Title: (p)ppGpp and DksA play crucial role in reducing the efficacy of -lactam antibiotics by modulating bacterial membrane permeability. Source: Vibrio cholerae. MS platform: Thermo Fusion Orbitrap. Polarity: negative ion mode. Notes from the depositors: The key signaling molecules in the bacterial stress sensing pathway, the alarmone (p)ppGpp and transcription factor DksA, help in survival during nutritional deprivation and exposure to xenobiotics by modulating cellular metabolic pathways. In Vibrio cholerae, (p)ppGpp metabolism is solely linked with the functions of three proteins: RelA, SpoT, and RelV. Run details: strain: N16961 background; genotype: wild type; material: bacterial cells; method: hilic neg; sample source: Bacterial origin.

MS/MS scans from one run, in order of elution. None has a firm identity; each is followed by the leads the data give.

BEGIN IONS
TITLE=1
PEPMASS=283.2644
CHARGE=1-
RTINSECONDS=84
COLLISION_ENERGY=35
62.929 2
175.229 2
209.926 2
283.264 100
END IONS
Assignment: Tentative composition C18H35O2-.

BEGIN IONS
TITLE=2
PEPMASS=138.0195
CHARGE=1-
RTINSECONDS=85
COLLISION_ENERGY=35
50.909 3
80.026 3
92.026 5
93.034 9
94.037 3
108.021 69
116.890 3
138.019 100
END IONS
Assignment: Ion C6H4NO3-, likely [M-H]- of C6H5NO3; structure open.

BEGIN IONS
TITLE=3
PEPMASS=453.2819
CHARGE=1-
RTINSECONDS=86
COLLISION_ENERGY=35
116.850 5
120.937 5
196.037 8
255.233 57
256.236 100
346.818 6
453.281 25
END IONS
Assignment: Composition C21H43NO7P-; not identified further. The selected precursor is its M+1 isotope peak.

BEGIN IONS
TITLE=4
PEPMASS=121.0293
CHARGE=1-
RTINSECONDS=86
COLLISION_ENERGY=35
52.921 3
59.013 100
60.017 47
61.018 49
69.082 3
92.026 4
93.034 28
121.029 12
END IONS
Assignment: Ion C7H5O2-, likely [M-H]- of C7H6O2; structure open.

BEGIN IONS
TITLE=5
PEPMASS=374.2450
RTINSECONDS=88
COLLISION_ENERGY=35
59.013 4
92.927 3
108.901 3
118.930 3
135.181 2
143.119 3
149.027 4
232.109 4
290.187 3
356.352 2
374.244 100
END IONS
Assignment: Tentative composition C21H32N3O3-. A better scan would help confirm this. The spectrum may be mixed.
Peak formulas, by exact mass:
- 374.244: precursor
- 290.187: C16H24N3O2- (loss of C5H8O)
- 232.109: C12H14N3O2- (loss of C9H18O)
- 143.119: C7H15N2O-
- 59.013: C2H3O2-
Chance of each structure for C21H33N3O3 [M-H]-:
- CC(C)(C)C(=O)Nc1cc(NC(=O)C(C)(C)C)cc(NC(=O)C(C)(C)C)c1 (19%)
- CC(C)(C)C(=O)Nc1ccc(NC(=O)C(C)(C)C)c(NC(=O)C(C)(C)C)c1 (3%)
- not listed (78%)

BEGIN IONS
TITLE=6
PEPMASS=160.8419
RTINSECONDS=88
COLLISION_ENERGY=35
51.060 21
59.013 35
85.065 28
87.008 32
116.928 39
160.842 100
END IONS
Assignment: Likely inorganic or metal-containing ion. A better scan would help confirm this.

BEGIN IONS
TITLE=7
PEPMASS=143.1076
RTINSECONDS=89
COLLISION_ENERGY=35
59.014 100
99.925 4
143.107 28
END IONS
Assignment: Ion C8H15O2-, likely [M-H]- of C8H16O2; structure open.
Peak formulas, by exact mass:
- 143.107: precursor
- 59.014: C2H3O2- (loss of C6H12)
Chance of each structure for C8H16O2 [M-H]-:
- octanoate, CCCCCCCC(=O)O (7%)
- Hexyl acetate, CCCCCCOC(C)=O (6%)
- oct-4-ene-1,2-diol, CCCC=CCC(O)CO (4%)
- 3,3-dimethylhexanoic acid, CCCC(C)(C)CC(=O)O (3%)
- 3,5-dimethylhexanoic acid, CC(C)CC(C)CC(=O)O (3%)
- not listed (77%)

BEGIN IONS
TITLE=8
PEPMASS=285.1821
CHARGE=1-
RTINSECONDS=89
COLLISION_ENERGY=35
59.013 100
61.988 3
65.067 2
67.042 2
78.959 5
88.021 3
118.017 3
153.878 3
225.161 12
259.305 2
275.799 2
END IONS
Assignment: Tentative composition C14H25N2O4-.
Peak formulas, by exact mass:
- 225.161: C12H21N2O2- (loss of C2H4O2)
- 59.013: C2H3O2-

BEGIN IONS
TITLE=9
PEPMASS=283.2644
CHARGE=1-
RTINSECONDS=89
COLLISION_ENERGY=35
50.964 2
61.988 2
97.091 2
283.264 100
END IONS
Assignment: Tentative composition C18H35O2-.

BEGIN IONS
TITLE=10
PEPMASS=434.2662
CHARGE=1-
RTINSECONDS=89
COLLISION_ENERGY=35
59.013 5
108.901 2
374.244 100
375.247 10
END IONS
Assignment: Ion C23H36N3O5-, likely [M+CH3COO]- of C21H33N3O3; structure open. Class: Benzene and substituted derivatives.
Peak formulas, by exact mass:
- 374.244: C21H32N3O3- (loss of C2H4O2)
- 59.013: C2H3O2-
Chance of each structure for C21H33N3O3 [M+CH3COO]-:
- CC(C)(C)C(=O)Nc1cc(NC(=O)C(C)(C)C)cc(NC(=O)C(C)(C)C)c1 (31%)
- N-[3,5-bis(3-methylbutanoylamino)phenyl]-3-methylbutanamide, CC(C)CC(=O)Nc1cc(NC(=O)CC(C)C)cc(NC(=O)CC(C)C)c1 (4%)
- not listed (65%)

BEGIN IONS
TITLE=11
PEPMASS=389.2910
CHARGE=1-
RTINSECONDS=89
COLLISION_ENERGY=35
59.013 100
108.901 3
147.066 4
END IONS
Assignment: Tentative composition C21H41O6-.
Peak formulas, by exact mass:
- 147.066: C6H11O4-
- 59.013: C2H3O2-

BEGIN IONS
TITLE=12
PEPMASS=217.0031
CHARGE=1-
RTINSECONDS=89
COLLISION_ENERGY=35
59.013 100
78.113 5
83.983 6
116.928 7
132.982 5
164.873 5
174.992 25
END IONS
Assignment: Precursor loses C2H2O to 174.992. Candidate ion formulas, none certain: C4H11O6P2- (score 0.22, explains 65%). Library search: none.

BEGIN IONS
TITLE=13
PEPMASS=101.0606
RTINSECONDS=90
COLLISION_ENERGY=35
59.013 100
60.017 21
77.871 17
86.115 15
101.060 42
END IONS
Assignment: Tentative composition C5H9O2-. A better scan would help confirm this.
Peak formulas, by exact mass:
- 101.060: precursor
- 59.013: C2H3O2- (loss of C3H6)
Chance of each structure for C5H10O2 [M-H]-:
- Propyl acetate, CCCOC(C)=O (17%)
- Isopropyl acetate, CC(=O)OC(C)C (11%)
- Methyl butyrate, CCCC(=O)OC (4%)
- not listed (68%)

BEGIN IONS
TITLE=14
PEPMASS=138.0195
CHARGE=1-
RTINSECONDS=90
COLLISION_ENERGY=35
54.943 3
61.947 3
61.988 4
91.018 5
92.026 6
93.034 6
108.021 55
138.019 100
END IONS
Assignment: Ion C6H4NO3-, likely [M-H]- of C6H5NO3; structure open.

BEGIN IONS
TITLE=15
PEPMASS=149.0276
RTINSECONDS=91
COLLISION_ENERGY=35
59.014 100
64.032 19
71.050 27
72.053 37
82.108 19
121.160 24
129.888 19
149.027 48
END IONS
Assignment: Tentative composition C5H9O3S-.
Peak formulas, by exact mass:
- 149.027: precursor
- 71.050: C4H7O- (loss of CH2O2S)
- 64.032: C5H4-•
- 59.014: C2H3O2- (loss of C3H6OS)
Chance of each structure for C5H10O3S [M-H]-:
- O=C(O)CC(O)CCS (in silico) (17%)
- not listed (83%)
